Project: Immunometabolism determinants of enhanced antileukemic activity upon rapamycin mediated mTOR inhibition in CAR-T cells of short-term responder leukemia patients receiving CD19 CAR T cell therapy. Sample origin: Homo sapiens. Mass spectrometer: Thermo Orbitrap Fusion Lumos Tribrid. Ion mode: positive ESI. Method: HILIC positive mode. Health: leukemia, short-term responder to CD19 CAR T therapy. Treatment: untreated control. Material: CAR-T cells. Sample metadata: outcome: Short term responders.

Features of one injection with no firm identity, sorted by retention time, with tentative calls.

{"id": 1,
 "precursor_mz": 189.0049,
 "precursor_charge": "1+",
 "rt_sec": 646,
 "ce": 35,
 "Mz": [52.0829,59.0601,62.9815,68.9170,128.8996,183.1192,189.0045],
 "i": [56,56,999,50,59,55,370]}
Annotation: Reads as inorganic or metal-containing ion. (p = 0.65)

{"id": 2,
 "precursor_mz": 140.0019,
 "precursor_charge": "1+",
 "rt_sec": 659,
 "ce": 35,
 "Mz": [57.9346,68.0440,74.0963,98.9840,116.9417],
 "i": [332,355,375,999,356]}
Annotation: Reads as inorganic or metal-containing ion. (p = 0.65)

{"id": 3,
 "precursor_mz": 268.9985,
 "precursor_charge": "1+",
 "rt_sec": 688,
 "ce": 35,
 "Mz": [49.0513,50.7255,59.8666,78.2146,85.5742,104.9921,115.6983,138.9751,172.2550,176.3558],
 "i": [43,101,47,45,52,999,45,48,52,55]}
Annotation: Likely salt cluster ion: C6H9O6Na4+. A better scan would help confirm this. (p = 0.95)

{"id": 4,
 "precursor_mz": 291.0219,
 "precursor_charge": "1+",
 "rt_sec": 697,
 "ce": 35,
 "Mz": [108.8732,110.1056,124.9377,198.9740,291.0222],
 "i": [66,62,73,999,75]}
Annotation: Reads as inorganic or metal-containing ion. (p = 0.65)

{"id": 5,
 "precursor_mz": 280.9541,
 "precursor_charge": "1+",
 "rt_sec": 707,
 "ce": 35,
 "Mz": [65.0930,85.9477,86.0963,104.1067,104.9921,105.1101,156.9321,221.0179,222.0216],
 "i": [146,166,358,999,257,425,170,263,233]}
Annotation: No confident formula. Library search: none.

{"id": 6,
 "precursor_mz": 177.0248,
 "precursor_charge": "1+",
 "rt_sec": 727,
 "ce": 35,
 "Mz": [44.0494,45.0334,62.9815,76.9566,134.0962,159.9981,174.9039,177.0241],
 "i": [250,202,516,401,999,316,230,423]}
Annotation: Neutral losses: NH3 to 159.9981. No confident formula. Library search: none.

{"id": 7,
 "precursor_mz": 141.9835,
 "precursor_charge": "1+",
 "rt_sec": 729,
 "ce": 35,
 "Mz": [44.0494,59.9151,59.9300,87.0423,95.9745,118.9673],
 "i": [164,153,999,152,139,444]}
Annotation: Reads as inorganic or metal-containing ion. (p = 0.80)

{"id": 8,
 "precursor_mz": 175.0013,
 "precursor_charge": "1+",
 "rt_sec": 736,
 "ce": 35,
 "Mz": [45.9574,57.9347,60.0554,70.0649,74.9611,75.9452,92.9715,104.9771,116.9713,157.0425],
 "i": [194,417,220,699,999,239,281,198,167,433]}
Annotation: Neutral losses: C5H7NO3 to 45.9574. No confident formula. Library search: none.

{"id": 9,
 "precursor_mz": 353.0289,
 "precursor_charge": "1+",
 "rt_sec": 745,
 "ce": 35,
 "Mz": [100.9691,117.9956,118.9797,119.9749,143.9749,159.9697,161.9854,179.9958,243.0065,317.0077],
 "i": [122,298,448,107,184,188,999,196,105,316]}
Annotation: Neutral losses: 2 H2O to 317.0077. No confident formula. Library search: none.

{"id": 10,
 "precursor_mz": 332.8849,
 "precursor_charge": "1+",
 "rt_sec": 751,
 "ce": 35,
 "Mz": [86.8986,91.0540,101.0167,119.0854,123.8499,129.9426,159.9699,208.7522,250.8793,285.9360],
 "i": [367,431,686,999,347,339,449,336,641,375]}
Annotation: Reads as inorganic or metal-containing ion. (p = 0.65)

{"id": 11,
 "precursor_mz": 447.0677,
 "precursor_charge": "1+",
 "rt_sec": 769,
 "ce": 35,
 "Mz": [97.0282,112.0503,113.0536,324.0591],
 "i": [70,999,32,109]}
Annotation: Likely Cdp-ethanolamine, NCCOP(=O)(O)OP(=O)(O)OCC1OC(n2ccc(N)nc2=O)C(O)C1O or a close isomer (C11H20N4O11P2, [M+H]+). Class: Pyrimidine nucleotides. (p = 0.82).
Peak formulas, by exact mass: 97.0282 C5H5O2+; 112.0503 C4H6N3O+
Ranked candidates for C11H20N4O11P2 [M+H]+: 49% Cdp-ethanolamine, NCCOP(=O)(O)OP(=O)(O)OCC1OC(n2ccc(N)nc2=O)C(O)C1O; 4% NCCOP(=O)(OCC1OC(n2ccc(N)nc2=O)C(O)C1O)OP(=O)(O)O; 47% not listed

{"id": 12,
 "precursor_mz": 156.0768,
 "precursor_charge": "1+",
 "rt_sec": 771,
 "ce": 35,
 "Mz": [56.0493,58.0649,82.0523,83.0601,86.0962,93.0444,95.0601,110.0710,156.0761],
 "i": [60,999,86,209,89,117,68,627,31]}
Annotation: Likely histidine, NC(Cc1c[nH]cn1)C(=O)O (C6H9N3O2, [M+H]+). Class: Carboxylic acids and derivatives. (p = 0.83) The spectrum may be mixed.
Peak formulas, by exact mass: 56.0493 C3H6N+; 58.0649 C3H8N+ loss of C3H2N2O2; 83.0601 C4H7N2+ loss of C2H3NO2; 93.0444 C5H5N2+ loss of CH5NO2; 95.0601 C5H7N2+ loss of CH3NO2; 110.0710 C5H8N3+ histidine immonium; 156.0761 precursor
Ranked candidates for C6H9N3O2 [M+H]+: 83% histidine, NC(Cc1c[nH]cn1)C(=O)O; 17% not listed

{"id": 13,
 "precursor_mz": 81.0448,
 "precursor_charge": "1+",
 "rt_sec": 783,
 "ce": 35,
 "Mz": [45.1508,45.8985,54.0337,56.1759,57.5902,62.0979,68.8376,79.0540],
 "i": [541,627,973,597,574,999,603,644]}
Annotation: Likely formula C4H4N2 ([M+H]+, ion C4H5N2+). Much of the strong signal is not assigned to this ion.

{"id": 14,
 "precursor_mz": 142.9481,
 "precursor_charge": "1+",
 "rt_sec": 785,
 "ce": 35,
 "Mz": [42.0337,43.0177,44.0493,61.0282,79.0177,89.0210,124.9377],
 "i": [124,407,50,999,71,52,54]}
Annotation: No confident formula. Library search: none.

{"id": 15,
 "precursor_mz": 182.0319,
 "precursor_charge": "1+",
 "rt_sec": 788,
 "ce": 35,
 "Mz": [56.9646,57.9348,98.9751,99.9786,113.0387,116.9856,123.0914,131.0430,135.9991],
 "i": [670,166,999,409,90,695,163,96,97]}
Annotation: Reads as inorganic or metal-containing ion. (p = 0.80)
